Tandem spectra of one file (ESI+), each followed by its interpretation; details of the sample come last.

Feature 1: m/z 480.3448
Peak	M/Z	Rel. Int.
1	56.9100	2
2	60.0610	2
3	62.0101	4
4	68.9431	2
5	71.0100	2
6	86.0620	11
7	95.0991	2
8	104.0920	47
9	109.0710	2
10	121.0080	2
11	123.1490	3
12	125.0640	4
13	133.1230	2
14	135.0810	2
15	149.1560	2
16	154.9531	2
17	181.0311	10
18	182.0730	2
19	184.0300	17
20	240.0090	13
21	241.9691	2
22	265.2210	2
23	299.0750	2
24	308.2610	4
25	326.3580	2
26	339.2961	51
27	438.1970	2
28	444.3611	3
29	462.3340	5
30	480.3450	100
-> Best ion formula, uncertain: C24H51NO6P+. It comes off at 1130 s.

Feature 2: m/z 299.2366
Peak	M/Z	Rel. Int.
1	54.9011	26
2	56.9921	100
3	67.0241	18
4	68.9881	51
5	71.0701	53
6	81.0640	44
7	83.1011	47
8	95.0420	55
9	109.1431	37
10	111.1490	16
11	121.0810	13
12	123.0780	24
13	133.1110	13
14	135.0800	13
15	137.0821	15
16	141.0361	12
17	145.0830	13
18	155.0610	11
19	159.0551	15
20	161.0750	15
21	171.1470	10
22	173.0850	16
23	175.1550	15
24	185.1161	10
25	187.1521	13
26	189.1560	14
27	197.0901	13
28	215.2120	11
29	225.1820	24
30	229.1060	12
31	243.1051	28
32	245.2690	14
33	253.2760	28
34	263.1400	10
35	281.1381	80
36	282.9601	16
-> Unassigned. It comes off at 1130 s.

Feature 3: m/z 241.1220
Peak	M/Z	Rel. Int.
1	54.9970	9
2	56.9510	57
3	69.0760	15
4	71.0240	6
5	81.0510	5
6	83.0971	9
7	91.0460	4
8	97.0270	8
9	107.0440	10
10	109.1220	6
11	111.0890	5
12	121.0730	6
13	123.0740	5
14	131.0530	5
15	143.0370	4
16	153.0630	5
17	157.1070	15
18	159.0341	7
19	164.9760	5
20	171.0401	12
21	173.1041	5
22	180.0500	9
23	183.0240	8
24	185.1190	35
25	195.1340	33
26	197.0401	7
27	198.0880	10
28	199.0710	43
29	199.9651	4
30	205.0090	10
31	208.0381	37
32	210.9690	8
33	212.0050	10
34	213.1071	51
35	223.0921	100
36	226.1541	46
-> Unassigned. It comes off at 1130 s.

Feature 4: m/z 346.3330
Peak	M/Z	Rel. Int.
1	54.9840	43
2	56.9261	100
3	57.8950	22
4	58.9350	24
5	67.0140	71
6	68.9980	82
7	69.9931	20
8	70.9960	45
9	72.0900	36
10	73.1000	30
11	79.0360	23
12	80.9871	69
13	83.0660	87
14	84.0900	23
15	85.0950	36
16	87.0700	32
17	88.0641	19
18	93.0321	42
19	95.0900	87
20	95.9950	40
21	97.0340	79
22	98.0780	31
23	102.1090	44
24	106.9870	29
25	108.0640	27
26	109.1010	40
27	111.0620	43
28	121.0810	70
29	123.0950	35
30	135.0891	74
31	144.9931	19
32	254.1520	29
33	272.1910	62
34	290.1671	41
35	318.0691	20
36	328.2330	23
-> Unknown. It comes off at 1130 s.

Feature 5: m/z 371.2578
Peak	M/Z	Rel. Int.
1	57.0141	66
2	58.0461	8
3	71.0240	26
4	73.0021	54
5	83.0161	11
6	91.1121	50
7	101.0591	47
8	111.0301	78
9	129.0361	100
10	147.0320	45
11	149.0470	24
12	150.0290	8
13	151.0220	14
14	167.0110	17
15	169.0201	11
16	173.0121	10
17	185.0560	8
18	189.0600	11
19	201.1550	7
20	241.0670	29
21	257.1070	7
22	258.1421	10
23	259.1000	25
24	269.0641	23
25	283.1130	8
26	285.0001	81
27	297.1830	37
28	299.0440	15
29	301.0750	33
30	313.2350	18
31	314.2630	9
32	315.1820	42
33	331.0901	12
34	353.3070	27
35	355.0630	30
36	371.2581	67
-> No annotation. It comes off at 1130 s.

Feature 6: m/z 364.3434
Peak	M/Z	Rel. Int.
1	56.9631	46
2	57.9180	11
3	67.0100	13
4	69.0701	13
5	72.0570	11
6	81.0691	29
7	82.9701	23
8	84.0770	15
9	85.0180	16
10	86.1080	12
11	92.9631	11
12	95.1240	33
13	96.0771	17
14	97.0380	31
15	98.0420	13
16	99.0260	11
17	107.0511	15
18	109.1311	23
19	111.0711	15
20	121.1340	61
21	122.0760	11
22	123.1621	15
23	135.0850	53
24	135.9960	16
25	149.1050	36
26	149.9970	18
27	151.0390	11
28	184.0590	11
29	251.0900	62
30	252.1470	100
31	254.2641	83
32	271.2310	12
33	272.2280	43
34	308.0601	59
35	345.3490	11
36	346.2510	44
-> No confident match or formula. It comes off at 1131 s.

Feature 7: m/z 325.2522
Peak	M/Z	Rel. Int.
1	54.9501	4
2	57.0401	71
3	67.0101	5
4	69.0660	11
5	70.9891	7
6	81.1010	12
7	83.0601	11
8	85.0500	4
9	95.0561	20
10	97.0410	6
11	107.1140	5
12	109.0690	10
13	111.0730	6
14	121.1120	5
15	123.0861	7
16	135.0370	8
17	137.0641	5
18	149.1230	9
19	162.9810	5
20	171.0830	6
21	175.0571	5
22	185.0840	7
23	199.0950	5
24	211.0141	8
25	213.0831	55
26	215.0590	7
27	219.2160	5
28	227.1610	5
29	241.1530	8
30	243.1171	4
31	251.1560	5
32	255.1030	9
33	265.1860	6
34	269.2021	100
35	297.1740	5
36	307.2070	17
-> Ion formula C23H33O+; adduct and structure open. A better scan would help confirm this. It comes off at 1131 s.

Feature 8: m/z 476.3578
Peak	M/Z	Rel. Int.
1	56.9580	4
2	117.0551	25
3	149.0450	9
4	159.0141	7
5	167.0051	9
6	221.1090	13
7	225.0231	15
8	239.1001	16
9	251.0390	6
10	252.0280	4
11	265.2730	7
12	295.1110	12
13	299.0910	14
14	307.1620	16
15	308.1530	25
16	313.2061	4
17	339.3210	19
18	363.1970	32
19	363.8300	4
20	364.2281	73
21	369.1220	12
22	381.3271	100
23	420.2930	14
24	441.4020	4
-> Precursor loses C4H8 to 420.2930. It comes off at 1131 s.

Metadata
Source: Homo sapiens
Instrument: Orbitrap Eclipse
Study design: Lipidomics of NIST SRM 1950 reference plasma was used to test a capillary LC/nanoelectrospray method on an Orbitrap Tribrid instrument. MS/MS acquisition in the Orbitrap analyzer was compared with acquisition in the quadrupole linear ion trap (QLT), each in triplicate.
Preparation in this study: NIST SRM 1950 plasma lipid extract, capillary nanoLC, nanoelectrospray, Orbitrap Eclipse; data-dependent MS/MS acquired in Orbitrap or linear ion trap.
Method: MS/MS in quadrupole linear ion trap
Material: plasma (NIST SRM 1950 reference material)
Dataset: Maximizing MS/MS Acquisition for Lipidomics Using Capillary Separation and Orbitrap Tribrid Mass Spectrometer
Keywords: lipidomics, nanoLC, tribrid instrument
